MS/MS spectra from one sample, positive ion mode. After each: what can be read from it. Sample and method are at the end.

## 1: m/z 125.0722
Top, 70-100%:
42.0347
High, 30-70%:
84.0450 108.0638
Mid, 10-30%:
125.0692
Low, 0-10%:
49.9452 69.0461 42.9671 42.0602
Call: Small ions: 84.0450 C4H6NO+, 42.0347 C2H4N+. No formula scored well. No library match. It comes off at 55.4 min.

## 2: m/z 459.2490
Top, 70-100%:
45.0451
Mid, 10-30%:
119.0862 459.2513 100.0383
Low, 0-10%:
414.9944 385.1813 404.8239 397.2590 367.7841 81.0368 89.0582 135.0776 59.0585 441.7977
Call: Small ions: 119.0862 C9H11+, 100.0383 C4H6NO2+. Formula candidates: C25H35N2O6+ 0.14. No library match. It comes off at 56.0 min.

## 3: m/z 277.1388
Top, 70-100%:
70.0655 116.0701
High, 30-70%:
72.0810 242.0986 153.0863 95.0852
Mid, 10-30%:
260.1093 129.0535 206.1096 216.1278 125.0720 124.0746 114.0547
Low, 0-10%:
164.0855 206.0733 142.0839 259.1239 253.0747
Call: C11H21N2O6+; most likely C11H20N2O6 as [M+H]+. No structure assigned. Class: Carboxylic acids and derivatives. Confidence 0.72. It comes off at 56.7 min.
Peaks: 70.0655 C4H8N+; 72.0810 C4H10N+; 95.0852 C7H11+; 114.0547 C5H8NO2+; 116.0701 C5H10NO2+; 124.0746 C7H10NO+; 129.0535 C6H9O3+; 153.0863 C4H13N2O4+

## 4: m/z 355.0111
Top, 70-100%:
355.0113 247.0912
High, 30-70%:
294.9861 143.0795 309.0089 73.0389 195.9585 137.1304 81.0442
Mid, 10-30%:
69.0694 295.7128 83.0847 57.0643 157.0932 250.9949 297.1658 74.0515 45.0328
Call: Small ions: 83.0847 C6H11+, 81.0442 C4H5N2+, 73.0389 C2H5N2O+, 69.0694 C5H9+, 45.0328 C2H5O+. No formula scored well. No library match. It comes off at 56.9 min.

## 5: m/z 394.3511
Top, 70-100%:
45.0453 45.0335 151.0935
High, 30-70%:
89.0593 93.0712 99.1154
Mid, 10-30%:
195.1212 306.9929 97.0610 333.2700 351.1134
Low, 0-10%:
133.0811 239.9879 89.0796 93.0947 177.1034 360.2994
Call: Small ions: 89.0593 C4H9O2+, 45.0335 C2H5O+. No formula scored well. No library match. It comes off at 57.2 min.

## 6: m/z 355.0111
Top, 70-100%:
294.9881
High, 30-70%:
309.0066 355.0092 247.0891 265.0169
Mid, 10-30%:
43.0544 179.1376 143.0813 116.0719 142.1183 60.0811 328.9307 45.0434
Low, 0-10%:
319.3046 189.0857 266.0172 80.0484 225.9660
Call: Precursor loses CH2O2 to 309.0066. Small ions: 143.0813 C6H11N2O2+, 60.0811 C3H10N+, 43.0544 C3H7+. Formula candidates: C14H16BrN2O2S+ 0.16. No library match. It comes off at 57.2 min.

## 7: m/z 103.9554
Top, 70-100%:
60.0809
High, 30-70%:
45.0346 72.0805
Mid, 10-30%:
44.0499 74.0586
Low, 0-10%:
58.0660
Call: No formula scored well. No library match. It comes off at 57.5 min.

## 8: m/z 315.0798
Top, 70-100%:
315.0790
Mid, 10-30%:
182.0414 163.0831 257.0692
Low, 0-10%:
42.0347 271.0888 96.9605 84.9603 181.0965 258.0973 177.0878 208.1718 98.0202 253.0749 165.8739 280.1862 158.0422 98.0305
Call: [M+Na]+ of C10H16N2O8; best candidate, uncertain: EDTA, O=C(O)CN(CCN(CC(=O)O)CC(=O)O)CC(=O)O. Class: Carboxylic acids and derivatives. Confidence 0.67. It comes off at 57.7 min.
Possible structures for C10H16N2O8 [M+Na]+ (probability): EDTA, O=C(O)CN(CCN(CC(=O)O)CC(=O)O)CC(=O)O: 0.67; something else: 0.33
Peaks: 42.0347 C2H4N+; 98.0202 C2H5NNaO2+; 158.0422 C4H9NNaO4+; 163.0831 C7H12N2NaO+; 182.0414 C6H9NNaO4+; 271.0888 C9H16N2NaO6+ (CO2 lost); 315.0790 precursor

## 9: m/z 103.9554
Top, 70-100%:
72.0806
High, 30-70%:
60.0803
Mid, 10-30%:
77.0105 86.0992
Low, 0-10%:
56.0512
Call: No formula scored well. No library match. It comes off at 58.1 min.

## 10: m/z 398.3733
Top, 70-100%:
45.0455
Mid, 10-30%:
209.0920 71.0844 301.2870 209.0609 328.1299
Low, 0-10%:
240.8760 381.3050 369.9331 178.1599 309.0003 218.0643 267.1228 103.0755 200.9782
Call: Small ions: 71.0844 C5H11+. Formula candidates: C23H48N3O2+ 0.28. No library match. It comes off at 58.2 min.

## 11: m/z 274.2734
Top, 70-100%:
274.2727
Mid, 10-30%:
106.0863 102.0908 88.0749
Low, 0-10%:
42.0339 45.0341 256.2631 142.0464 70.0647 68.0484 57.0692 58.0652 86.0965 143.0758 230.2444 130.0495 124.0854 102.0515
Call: [M+H]+ of C16H35NO2; a weak lead is Lauryldiethanolamine, CCCCCCCCCCCCN(CCO)CCO or something close to it. Confidence 0.60. It comes off at 58.2 min.
Possible structures (probability): Lauryldiethanolamine, CCCCCCCCCCCCN(CCO)CCO as [M+H]+: 0.39; Palmitic acid, CCCCCCCCCCCCCCCC(=O)O as [M+NH4]+: 0.22; something else: 0.39
Peaks: 42.0339 C2H4N+; 45.0341 C2H5O+; 57.0692 C4H9+; 58.0652 C3H8N+; 70.0647 C4H8N+; 86.0965 C5H12N+; 88.0749 C4H10NO+; 102.0908 C5H12NO+; 106.0863 C4H12NO2+; 256.2631 C16H34NO+ (H2O lost); 274.2727 precursor

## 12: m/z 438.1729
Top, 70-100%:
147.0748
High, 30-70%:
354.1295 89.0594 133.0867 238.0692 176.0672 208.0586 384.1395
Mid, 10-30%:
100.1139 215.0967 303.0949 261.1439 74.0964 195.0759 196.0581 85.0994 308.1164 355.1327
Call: Precursor loses 3 H2O to 384.1395. Small ions: 133.0867 C6H13O3+, 89.0594 C4H9O2+, 74.0964 C4H12N+. No formula scored well. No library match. It comes off at 58.3 min.

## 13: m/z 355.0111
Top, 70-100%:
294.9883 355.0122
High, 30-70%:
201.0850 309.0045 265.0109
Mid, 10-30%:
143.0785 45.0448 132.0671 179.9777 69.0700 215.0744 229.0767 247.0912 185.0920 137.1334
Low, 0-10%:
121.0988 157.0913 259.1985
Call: Precursor loses CH2O2 to 309.0045. Small ions: 69.0700 C5H9+. No formula scored well. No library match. It comes off at 58.4 min.

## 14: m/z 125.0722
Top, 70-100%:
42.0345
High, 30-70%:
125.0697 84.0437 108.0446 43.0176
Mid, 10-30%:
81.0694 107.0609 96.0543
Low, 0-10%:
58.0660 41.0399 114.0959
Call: Best ion formula, uncertain: C6H9N2O+. Confidence 0.67. It comes off at 58.8 min.
Peaks: 42.0345 C2H4N+ (C4H5NO lost); 43.0176 C2H3O+ (C4H6N2 lost); 58.0660 C3H8N+ (C3HNO lost); 84.0437 C4H6NO+ (C2H3N lost); 107.0609 C6H7N2+ (H2O lost); 108.0446 C6H6NO+ (NH3 lost); 125.0697 precursor

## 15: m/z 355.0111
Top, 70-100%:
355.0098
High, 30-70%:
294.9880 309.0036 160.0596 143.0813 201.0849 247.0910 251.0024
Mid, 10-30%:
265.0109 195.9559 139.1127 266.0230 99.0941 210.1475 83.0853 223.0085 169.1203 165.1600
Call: Small ions: 143.0813 C6H11N2O2+, 83.0853 C6H11+. No formula scored well. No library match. It comes off at 58.9 min.

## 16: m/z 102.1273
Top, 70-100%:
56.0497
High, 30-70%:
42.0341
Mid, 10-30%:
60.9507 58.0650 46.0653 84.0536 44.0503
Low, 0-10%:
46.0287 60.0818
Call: C6H16N+; most likely C6H15N as [M+H]+. No structure assigned. It comes off at 58.9 min.

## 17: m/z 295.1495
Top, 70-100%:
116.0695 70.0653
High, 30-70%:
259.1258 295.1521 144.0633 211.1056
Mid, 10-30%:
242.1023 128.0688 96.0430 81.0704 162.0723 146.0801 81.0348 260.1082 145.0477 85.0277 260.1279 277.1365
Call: C11H23N2O7+; most likely C11H22N2O7 as [M+H]+. No structure assigned. This scan alone may not settle the call. Confidence 0.71. It comes off at 59.3 min.
Peaks: 70.0653 C4H8N+; 81.0704 C6H9+; 85.0277 C4H5O2+; 116.0695 C5H10NO2+; 146.0801 C6H12NO3+; 242.1023 C11H16NO5+ (2 H2O + NH3 lost); 295.1521 precursor

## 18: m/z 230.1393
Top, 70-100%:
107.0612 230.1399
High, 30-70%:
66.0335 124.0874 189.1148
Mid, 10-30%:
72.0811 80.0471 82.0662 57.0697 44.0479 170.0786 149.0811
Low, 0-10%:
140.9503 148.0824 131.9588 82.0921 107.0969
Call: The ion is C12H16N5+. Class: Diazines. This scan alone may not settle the call. Confidence 0.92. It comes off at 59.3 min.
Peaks: 57.0697 C4H9+; 66.0335 C4H4N+; 72.0811 C4H10N+; 107.0612 C6H7N2+; 124.0874 C6H10N3+; 149.0811 C7H9N4+ (C5H7N lost); 230.1399 precursor

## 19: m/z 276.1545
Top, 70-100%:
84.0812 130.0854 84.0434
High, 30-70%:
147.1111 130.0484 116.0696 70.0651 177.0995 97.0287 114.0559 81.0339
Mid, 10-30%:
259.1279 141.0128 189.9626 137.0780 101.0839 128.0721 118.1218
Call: [M+H]+ of C11H21N3O5; a weak lead is NC(CCCCNC(=O)CCC(N)C(=O)O)C(=O)O or something close to it. Class: Carboxylic acids and derivatives. Confidence 0.66. It comes off at 59.9 min.
Possible structures for C11H21N3O5 [M+H]+ (probability): NC(CCCCNC(=O)CCC(N)C(=O)O)C(=O)O: 0.21; gamma-Glutamyllysine, NCCCCC(NC(=O)CCC(N)C(=O)O)C(=O)O: 0.21; lysylglutamic acid, NCCCCC(N)C(=O)NC(CCC(=O)O)C(=O)O: 0.07; something else: 0.51
Peaks: 70.0651 C4H8N+; 81.0339 C5H5O+; 84.0434 C4H6NO+; 84.0812 C5H10N+; 97.0287 C5H5O2+; 116.0696 C5H10NO2+; 118.1218 C6H16NO+; 130.0854 C6H12NO2+; 259.1279 C11H19N2O5+ (NH3 lost)

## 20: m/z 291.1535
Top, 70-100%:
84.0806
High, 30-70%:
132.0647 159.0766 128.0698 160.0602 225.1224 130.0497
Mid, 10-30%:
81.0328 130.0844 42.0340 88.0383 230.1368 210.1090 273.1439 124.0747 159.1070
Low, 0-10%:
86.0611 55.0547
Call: Best ion formula, uncertain: C12H23N2O6+. Confidence 0.68. It comes off at 59.9 min.
Peaks: 42.0340 C2H4N+; 55.0547 C4H7+; 81.0328 C5H5O+; 84.0806 C5H10N+; 88.0383 C3H6NO2+; 124.0747 C7H10NO+; 128.0698 C6H10NO2+; 130.0497 C5H8NO3+; 132.0647 C5H10NO3+; 159.0766 C6H11N2O3+; 160.0602 C6H10NO4+; 225.1224 C11H17N2O3+ (CH6O3 lost); 273.1439 C12H21N2O5+ (H2O lost)

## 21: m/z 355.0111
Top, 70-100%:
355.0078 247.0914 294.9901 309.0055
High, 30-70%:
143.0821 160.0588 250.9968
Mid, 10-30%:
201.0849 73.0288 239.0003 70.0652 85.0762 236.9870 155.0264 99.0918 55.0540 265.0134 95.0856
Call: Precursor loses CH2O2 to 309.0055, C2H4O2 to 294.9901. Small ions: 99.0918 C5H11N2+, 95.0856 C7H11+, 85.0762 C4H9N2+, 73.0288 C3H5O2+, 70.0652 C4H8N+, 55.0540 C4H7+. No formula scored well. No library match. It comes off at 60.2 min.

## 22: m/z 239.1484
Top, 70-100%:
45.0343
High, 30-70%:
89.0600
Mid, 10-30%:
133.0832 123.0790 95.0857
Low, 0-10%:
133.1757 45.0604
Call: Likely pentaethylene glycol, OCCOCCOCCOCCOCCO or a close isomer (C10H22O6, [M+H]+). Class: Organooxygen compounds. Confidence 0.79. It comes off at 60.3 min.
Possible structures for C10H22O6 [M+H]+ (probability): pentaethylene glycol, OCCOCCOCCOCCOCCO: 0.32; something else: 0.68
Peaks: 45.0343 C2H5O+; 89.0600 C4H9O2+; 95.0857 C7H11+

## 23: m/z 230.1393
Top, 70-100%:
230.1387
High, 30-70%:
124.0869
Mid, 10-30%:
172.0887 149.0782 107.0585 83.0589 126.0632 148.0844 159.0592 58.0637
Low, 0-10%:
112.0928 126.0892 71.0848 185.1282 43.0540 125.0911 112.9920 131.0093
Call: The ion is C12H16N5+. This scan alone may not settle the call. It comes off at 60.5 min.

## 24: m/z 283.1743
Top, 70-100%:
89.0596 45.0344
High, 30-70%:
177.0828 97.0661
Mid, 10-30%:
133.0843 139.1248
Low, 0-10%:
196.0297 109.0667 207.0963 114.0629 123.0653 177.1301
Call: [M+H]+ of C12H26O7; best candidate, uncertain: Hexaethylene glycol, OCCOCCOCCOCCOCCOCCO. This scan alone may not settle the call. Confidence 0.52. It comes off at 60.5 min.
Possible structures for C12H26O7 [M+H]+ (probability): Hexaethylene glycol, OCCOCCOCCOCCOCCOCCO: 0.52; CC(OCCOCCO)OC(C)OCCOCCO: 0.03; something else: 0.45
Peaks: 45.0344 C2H5O+; 89.0596 C4H9O2+

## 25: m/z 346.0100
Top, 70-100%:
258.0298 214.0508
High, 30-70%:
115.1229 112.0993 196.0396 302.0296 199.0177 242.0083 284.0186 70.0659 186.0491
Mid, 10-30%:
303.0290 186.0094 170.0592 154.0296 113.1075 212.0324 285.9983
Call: Small ions: 115.1229 C6H15N2+, 113.1075 C6H13N2+, 70.0659 C4H8N+. No formula scored well. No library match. It comes off at 60.7 min.

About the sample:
Source: Homo sapiens
Mass spectrometer: 6545 Q-TOF LC/MS
Dose: 5 uL injection
Study: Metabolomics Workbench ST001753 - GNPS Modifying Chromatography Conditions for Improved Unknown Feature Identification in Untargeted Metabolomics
Keywords: GNPS
